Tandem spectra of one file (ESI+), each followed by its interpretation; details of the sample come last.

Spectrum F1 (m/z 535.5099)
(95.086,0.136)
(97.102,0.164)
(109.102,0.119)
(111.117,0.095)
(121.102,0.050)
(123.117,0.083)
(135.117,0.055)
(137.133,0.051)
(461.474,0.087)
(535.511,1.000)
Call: Ion formula probably C35H67O3+. Estimated probability 0.58. Eluted at 1686 s.
Annotated peaks: 95.086: C7H11+ | 97.102: C7H13+ | 109.102: C8H13+ | 111.117: C8H15+ | 121.102: C9H13+ | 123.117: C9H15+ | 135.117: C10H15+ | 137.133: C10H17+ | 461.474: C32H61O+ loss of C3H6O2 | 535.511: precursor

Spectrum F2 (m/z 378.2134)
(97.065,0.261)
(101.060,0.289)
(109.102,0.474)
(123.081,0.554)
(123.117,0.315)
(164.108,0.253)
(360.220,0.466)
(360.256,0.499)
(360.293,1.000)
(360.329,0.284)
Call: Ion formula probably C17H32NO8+. The call may need more than this one scan. Estimated probability 0.51. Eluted at 1628 s.
Annotated peaks: 97.065: C6H9O+ | 101.060: C5H9O2+ | 109.102: C8H13+ | 123.081: C8H11O+ | 123.117: C9H15+ | 164.108: C10H14NO+

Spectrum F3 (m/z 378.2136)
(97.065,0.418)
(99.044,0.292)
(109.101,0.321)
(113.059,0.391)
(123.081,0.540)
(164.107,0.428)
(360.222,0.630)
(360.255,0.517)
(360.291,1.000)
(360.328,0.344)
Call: Low-mass fragments fit 109.101 C8H13+. Eluted at 1804 s.

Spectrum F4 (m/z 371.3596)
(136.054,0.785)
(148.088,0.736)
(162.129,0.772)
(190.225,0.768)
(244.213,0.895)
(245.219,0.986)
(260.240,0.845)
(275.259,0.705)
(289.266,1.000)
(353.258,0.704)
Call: Low-mass fragments fit 162.129 C11H16N+, 148.088 C8H10N3+. Eluted at 1744 s.

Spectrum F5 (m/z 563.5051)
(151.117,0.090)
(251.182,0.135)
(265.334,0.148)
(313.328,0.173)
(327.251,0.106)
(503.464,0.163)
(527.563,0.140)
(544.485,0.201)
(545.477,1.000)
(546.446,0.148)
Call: Ion formula C36H67O4+; adduct and structure open. A better scan would help confirm this. Some main peaks are unassigned, so the spectrum may be mixed. Eluted at 1683 s.

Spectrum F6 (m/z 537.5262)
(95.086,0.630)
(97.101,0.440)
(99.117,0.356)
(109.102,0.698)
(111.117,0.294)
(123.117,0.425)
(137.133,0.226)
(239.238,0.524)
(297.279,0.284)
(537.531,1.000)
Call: Candidate ion formulas, none certain: C35H69O3+ (score 0.77, explains 81%). The first would be C35H68O3 as [M+H]+. If C35H69O3+: assigned ions: 239.238 C16H31O+, 137.133 C10H17+, 123.117 C9H15+, 111.117 C8H15+, 109.102 C8H13+, 99.117 C7H15+, 97.101 C7H13+, 95.086 C7H11+. Eluted at 1768 s.

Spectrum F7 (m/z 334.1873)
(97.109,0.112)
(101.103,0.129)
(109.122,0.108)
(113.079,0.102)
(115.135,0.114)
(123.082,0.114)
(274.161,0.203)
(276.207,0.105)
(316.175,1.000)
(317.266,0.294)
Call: Ion formula probably C15H28NO7+. Some main peaks are unassigned, so the spectrum may be mixed. Eluted at 1615 s.

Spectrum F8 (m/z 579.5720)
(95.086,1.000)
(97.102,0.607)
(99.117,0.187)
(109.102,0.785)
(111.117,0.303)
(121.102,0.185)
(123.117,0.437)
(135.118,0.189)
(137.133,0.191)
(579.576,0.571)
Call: Candidate ion formulas, none certain: C38H75O3+ (score 0.70, explains 85%). The first would be C38H74O3 as [M+H]+. If C38H75O3+: fragments: 137.133 C10H17+, 135.118 C10H15+, 123.117 C9H15+, 121.102 C9H13+, 111.117 C8H15+, 109.102 C8H13+, 99.117 C7H15+, 97.102 C7H13+, 95.086 C7H11+. Eluted at 1532 s.

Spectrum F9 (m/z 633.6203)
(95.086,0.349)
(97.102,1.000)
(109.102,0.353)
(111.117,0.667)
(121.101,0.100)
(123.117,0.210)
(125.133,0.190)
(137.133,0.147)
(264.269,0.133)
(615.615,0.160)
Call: Candidate ion formulas, none certain: C42H81O3+ (score 0.83, explains 84%). The first would be C42H80O3 as [M+H]+. If C42H81O3+: assigned ions: 137.133 C10H17+, 125.133 C9H17+, 123.117 C9H15+, 121.101 C9H13+, 111.117 C8H15+, 109.102 C8H13+, 97.102 C7H13+, 95.086 C7H11+. Eluted at 1580 s.

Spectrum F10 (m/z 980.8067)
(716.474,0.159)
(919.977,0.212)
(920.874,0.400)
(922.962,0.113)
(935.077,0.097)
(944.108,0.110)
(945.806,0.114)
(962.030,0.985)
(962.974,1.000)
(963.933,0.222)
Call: Ion formula probably C58H111NO8P+. Some main peaks are unassigned, so the spectrum may be mixed. Eluted at 1593 s.

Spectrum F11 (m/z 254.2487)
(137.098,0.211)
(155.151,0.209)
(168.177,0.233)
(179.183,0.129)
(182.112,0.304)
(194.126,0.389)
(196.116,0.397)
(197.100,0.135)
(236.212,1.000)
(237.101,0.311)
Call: Ion formula probably C16H32NO+. Some main peaks are unassigned, so the spectrum may be mixed. Eluted at 1785 s.

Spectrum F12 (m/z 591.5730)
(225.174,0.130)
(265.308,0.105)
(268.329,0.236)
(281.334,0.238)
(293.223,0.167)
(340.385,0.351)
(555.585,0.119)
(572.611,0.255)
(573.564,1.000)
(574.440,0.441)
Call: Ion formula probably C39H75O3+. Eluted at 1524 s.

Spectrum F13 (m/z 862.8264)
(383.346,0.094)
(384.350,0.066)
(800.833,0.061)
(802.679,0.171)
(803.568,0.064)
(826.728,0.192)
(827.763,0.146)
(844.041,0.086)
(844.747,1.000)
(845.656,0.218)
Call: Ion formula probably C55H108NO5+. A better scan would help confirm this. Some main peaks are unassigned, so the spectrum may be mixed. Eluted at 1755 s.

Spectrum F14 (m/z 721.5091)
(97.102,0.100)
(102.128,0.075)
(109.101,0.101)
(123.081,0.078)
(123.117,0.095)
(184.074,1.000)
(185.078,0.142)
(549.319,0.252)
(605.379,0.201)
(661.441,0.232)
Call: Low-mass fragments fit 123.117 C9H15+, 123.081 C8H11O+, 109.101 C8H13+, 102.128 C6H16N+, 97.102 C7H13+. Eluted at 1581 s.

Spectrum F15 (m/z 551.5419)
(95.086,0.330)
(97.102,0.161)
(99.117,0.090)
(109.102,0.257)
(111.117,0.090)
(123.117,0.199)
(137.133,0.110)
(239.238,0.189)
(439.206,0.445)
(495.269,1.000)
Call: Low-mass fragments fit 137.133 C10H17+, 123.117 C9H15+, 111.117 C8H15+, 109.102 C8H13+, 99.117 C7H15+, 97.102 C7H13+, 95.086 C7H11+. Eluted at 1749 s.

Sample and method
Species: Homo sapiens
MS platform: LTQ Orbitrap Velos
Time: 24 h
Strain: HEK293T-ACE2
Material: cells
Treatment: mock infection
Project: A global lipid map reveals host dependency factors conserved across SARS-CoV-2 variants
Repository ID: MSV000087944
